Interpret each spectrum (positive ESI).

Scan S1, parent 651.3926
m/z 171.138: 100.0% C10H19O2+; 153.127: 99.3% C10H17O+; 135.117: 38.1% C10H15+; 154.131: 27.1%; 172.140: 19.0%; 213.078: 13.1% C10H13O5+; 189.150: 8.9% C10H21O3+; 239.088: 8.3% C19H11+; 293.124: 7.8% C12H21O8+; 257.104: 5.6% C12H17O6+; 277.187: 5.2%; 109.100: 4.9% C8H13+; 297.211: 4.9%; 107.083: 4.6%
Tentatively Rha-Rha-C10-C10, CCCCCCCC(CC(=O)O)OC(=O)CC(CCCCCCC)OC1OC(C)C(O)C(O)C1OC1OC(C)C(O)C(O)C1O or a related isomer (C32H58O13, [M+H]+). Class: Fatty Acyls. It comes off at 292 s.
Structure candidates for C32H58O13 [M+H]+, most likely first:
Rha-Rha-C10-C10, CCCCCCCC(CC(=O)O)OC(=O)CC(CCCCCCC)OC1OC(C)C(O)C(O)C1OC1OC(C)C(O)C(O)C1O, p=0.60
CCCCCCCC(CC(=O)O)OC(=O)CC(CCCCCCC)OC1OC(C)C(O)C(OC2OC(C)C(O)C(O)C2O)C1O, p=0.12
other, p=0.28

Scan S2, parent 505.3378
m/z 153.126: 100.0% C10H17O+; 171.142: 36.9%; 135.116: 22.3% C10H15+; 107.088: 11.8%; 155.130: 10.1%; 311.184: 6.9%; 172.144: 6.1%; 97.068: 5.5%; 100.074: 5.5%; 315.166: 5.5% C12H27O9+; 393.213: 5.1% C18H33O9+; 137.124: 4.9%; 289.178: 4.9%; 217.114: 4.7%
Tentatively Rha-C10-C10, CCCCCCCC(CC(=O)O)OC(=O)CC(CCCCCCC)OC1OC(C)C(O)C(O)C1O or a related isomer (C26H48O9, [M+H]+). This scan alone may not settle the call. It comes off at 293 s.
Structure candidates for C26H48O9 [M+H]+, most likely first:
Rha-C10-C10, CCCCCCCC(CC(=O)O)OC(=O)CC(CCCCCCC)OC1OC(C)C(O)C(O)C1O, p=0.42
other, p=0.58

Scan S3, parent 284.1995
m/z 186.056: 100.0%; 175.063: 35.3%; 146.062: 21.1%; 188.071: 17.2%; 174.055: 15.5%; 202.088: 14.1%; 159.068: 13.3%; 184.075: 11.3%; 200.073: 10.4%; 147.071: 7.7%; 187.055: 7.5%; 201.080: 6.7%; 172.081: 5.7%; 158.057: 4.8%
Probably not a sample metabolite as such: calcium adduct ion, CaC13H30N3O+. It comes off at 294 s.

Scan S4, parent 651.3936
m/z 153.127: 100.0% C10H17O+; 171.138: 98.3% C10H19O2+; 135.117: 16.0% C10H15+; 189.147: 15.6% C10H21O3+; 239.091: 9.1% C12H15O5+; 154.129: 8.3%; 293.121: 6.7% C12H21O8+; 129.056: 5.6% C6H9O3+; 172.145: 4.5%; 111.111: 4.2%; 95.086: 3.9%; 85.030: 3.6%; 153.052: 3.6%; 257.102: 3.6%
Tentatively Rha-Rha-C10-C10, CCCCCCCC(CC(=O)O)OC(=O)CC(CCCCCCC)OC1OC(C)C(O)C(O)C1OC1OC(C)C(O)C(O)C1O or a related isomer (C32H58O13, [M+H]+). Class: Fatty Acyls. It comes off at 294 s.
Structure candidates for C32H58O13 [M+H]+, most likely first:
Rha-Rha-C10-C10, CCCCCCCC(CC(=O)O)OC(=O)CC(CCCCCCC)OC1OC(C)C(O)C(O)C1OC1OC(C)C(O)C(O)C1O, p=0.62
CCCCCCCC(CC(=O)O)OC(=O)CC(CCCCCCC)OC1OC(C)C(O)C(OC2OC(C)C(O)C(O)C2O)C1O, p=0.12
other, p=0.26

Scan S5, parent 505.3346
m/z 153.127: 100.0% C10H17O+; 135.117: 42.1% C10H15+; 171.136: 39.5%; 154.131: 26.1%; 136.118: 20.8%; 97.067: 17.9% C6H9O+; 111.121: 14.4%; 172.141: 12.8%; 69.070: 10.4% C5H9+; 288.192: 9.9%; 84.083: 9.1%; 95.088: 8.8%; 181.154: 8.8%; 299.093: 8.5%
[M+H]+ of C26H48O9; probably Rha-C10-C10, CCCCCCCC(CC(=O)O)OC(=O)CC(CCCCCCC)OC1OC(C)C(O)C(O)C1O or a near isomer. Class: Fatty Acyls. It comes off at 295 s.
Structure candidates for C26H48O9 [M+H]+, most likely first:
Rha-C10-C10, CCCCCCCC(CC(=O)O)OC(=O)CC(CCCCCCC)OC1OC(C)C(O)C(O)C1O, p=0.75
other, p=0.25

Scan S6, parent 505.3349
m/z 153.127: 100.0% C10H17O+; 171.138: 41.1% C10H19O2+; 135.115: 21.8% C10H15+; 154.130: 19.0%; 107.086: 7.4% C8H11+; 136.121: 7.1%; 153.064: 6.8%; 111.117: 6.2% C8H15+; 341.271: 5.4% C20H37O4+; 95.082: 5.1%; 69.070: 5.0% C5H9+; 271.161: 5.0%; 115.085: 4.8%; 93.066: 4.5%
[M+H]+ of C26H48O9; probably Rha-C10-C10, CCCCCCCC(CC(=O)O)OC(=O)CC(CCCCCCC)OC1OC(C)C(O)C(O)C1O or a near isomer. Class: Fatty Acyls. It comes off at 297 s.
Structure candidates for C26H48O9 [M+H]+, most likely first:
Rha-C10-C10, CCCCCCCC(CC(=O)O)OC(=O)CC(CCCCCCC)OC1OC(C)C(O)C(O)C1O, p=0.78
other, p=0.22

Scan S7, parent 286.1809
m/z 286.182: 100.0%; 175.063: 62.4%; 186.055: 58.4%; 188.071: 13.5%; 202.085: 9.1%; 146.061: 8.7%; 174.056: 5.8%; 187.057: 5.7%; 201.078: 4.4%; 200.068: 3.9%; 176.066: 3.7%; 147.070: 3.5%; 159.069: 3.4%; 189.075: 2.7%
Probably not a sample metabolite as such: calcium adduct ion, CaC15H29NNa+. It comes off at 298 s.

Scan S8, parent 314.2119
m/z 314.212: 100.0% C20H28NO2+ precursor; 159.067: 40.4%; 175.063: 31.7%; 172.077: 26.7% C11H10NO+; 188.070: 13.7% C11H10NO2+; 162.054: 11.9% C9H8NO2+; 158.059: 11.8% C10H8NO+; 184.076: 11.5% C12H10NO+; 312.230: 11.2%; 198.093: 11.1% C13H12NO+; 173.081: 8.9%; 296.201: 6.7% C20H26NO+; 174.055: 6.4% C10H8NO2+; 146.061: 5.8% C9H8NO+
C20H28NO2+; most likely C20H27NO2 as [M+H]+. No structure assigned. It comes off at 298 s.

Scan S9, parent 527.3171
m/z 527.316: 100.0% C26H48NaO9+ precursor; 357.187: 64.6%; 381.260: 55.9% C20H38NaO5+; 211.131: 52.6%; 382.265: 18.9%; 358.189: 14.6%; 212.133: 8.5%; 187.065: 8.2%; 213.886: 5.0%; 329.157: 4.4%; 203.100: 4.2%; 140.995: 4.1%; 292.973: 4.1%; 301.014: 4.0%
[M+Na]+ of C26H48O9; probably Rha-C10-C10, CCCCCCCC(CC(=O)O)OC(=O)CC(CCCCCCC)OC1OC(C)C(O)C(O)C1O or a near isomer. It comes off at 298 s.
Structure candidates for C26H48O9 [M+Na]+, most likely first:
Rha-C10-C10, CCCCCCCC(CC(=O)O)OC(=O)CC(CCCCCCC)OC1OC(C)C(O)C(O)C1O, p=0.78
other, p=0.22

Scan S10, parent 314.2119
m/z 314.212: 100.0% C20H28NO2+ precursor; 159.068: 53.0%; 175.063: 33.2%; 172.076: 25.6% C11H10NO+; 188.071: 15.1% C11H10NO2+; 198.092: 12.3% C13H12NO+; 312.230: 11.0%; 158.059: 9.9% C10H8NO+; 174.056: 9.8% C10H8NO2+; 162.055: 9.1% C9H8NO2+; 184.075: 8.7% C12H10NO+; 202.084: 7.5% C12H12NO2+; 173.083: 7.5%; 146.059: 6.9% C9H8NO+
C20H28NO2+; most likely C20H27NO2 as [M+H]+. No structure assigned. Class: Quinolines and derivatives. It comes off at 300 s.
Structure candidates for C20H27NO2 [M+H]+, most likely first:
2-((Z)-undec-4'-enyl)-4-hydroxyquinoline N-oxide, CCCCCCC=CCCCc1cc(O)c2ccccc2[n+]1[O-], p=0.30
other, p=0.70

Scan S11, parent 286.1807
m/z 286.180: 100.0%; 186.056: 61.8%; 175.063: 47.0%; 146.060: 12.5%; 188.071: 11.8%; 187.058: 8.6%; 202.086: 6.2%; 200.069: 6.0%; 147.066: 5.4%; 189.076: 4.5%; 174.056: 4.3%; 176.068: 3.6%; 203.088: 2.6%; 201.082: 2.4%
Probably not a sample metabolite as such: calcium adduct ion, CaC15H29NNa+. It comes off at 300 s.

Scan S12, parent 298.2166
m/z 298.216: 100.0% C20H28NO+ precursor; 159.069: 26.7%; 184.077: 23.8% C12H10NO+; 172.076: 20.4% C11H10NO+; 185.082: 20.1%; 173.082: 6.6%; 186.091: 6.4% C12H12NO+; 296.200: 5.6%; 198.093: 4.5% C13H12NO+; 160.070: 3.8%; 168.081: 3.7% C12H10N+; 210.092: 3.3%; 183.068: 2.3%; 158.064: 2.2%
Tentatively CCCCCCCCC=CCc1cc(=O)c2ccccc2[nH]1 or a related isomer (C20H27NO, [M+H]+). It comes off at 300 s.
Structure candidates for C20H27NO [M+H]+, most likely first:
CCCCCCCCC=CCc1cc(=O)c2ccccc2[nH]1, p=0.50
2-[(E)-dec-1-enyl]-1-methylquinolin-4-one, CCCCCCCCC=Cc1cc(=O)c2ccccc2n1C, p=0.06
2-octyl-1-prop-1-enylquinolin-4-one, CC=Cn1c(CCCCCCCC)cc(=O)c2ccccc21, p=0.04
other, p=0.40

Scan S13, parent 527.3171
m/z 527.321: 100.0% C26H48NaO9+ precursor; 381.259: 89.3% C20H38NaO5+; 357.187: 60.8%; 211.132: 59.9%; 169.046: 12.1% C6H10NaO4+; 358.195: 11.6%; 382.275: 11.5%; 212.136: 10.9%; 187.054: 10.3%; 229.144: 9.5%; 329.167: 6.5%; 173.012: 5.3%; 490.655: 5.3%; 490.457: 4.8%
[M+Na]+ of C26H48O9; probably Rha-C10-C10, CCCCCCCC(CC(=O)O)OC(=O)CC(CCCCCCC)OC1OC(C)C(O)C(O)C1O or a near isomer. Class: Fatty Acyls. It comes off at 300 s.
Structure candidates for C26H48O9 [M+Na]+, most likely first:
Rha-C10-C10, CCCCCCCC(CC(=O)O)OC(=O)CC(CCCCCCC)OC1OC(C)C(O)C(O)C1O, p=0.78
other, p=0.22

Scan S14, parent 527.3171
m/z 527.317: 100.0% C26H48NaO9+ precursor; 381.259: 71.9% C20H38NaO5+; 357.188: 71.7%; 211.131: 54.4%; 382.268: 19.8%; 358.190: 10.4%; 212.130: 9.2%; 315.212: 8.1% C15H32NaO5+; 187.061: 5.5% C8H11O5+; 383.270: 5.1%; 359.199: 4.8%; 253.134: 4.4%; 355.211: 3.8%; 127.032: 3.6%
[M+Na]+ of C26H48O9; probably Rha-C10-C10, CCCCCCCC(CC(=O)O)OC(=O)CC(CCCCCCC)OC1OC(C)C(O)C(O)C1O or a near isomer. Class: Fatty Acyls. It comes off at 302 s.
Structure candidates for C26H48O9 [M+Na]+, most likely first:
Rha-C10-C10, CCCCCCCC(CC(=O)O)OC(=O)CC(CCCCCCC)OC1OC(C)C(O)C(O)C1O, p=0.79
other, p=0.21

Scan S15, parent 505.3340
m/z 153.128: 100.0% C10H17O+; 171.138: 53.4% C10H19O2+; 135.119: 17.0%; 154.133: 13.4%; 107.088: 8.5%; 136.119: 7.8%; 109.100: 6.2% C8H13+; 111.119: 4.9%; 95.090: 4.4%; 69.073: 3.9%; 85.027: 3.7%; 209.915: 3.7%; 101.059: 3.4%; 155.140: 3.4%
[M+H]+ of C26H48O9; probably Rha-C10-C10, CCCCCCCC(CC(=O)O)OC(=O)CC(CCCCCCC)OC1OC(C)C(O)C(O)C1O or a near isomer. Class: Fatty Acyls. It comes off at 305 s.
Structure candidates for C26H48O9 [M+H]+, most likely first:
Rha-C10-C10, CCCCCCCC(CC(=O)O)OC(=O)CC(CCCCCCC)OC1OC(C)C(O)C(O)C1O, p=0.16
other, p=0.84

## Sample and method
Organism or sample type: Pseudomonas aeruginosa
Acquired on: microTOF LC
Strain: PA14
Genotype: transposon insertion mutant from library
Extract: ethyl acetate/methanol
Study: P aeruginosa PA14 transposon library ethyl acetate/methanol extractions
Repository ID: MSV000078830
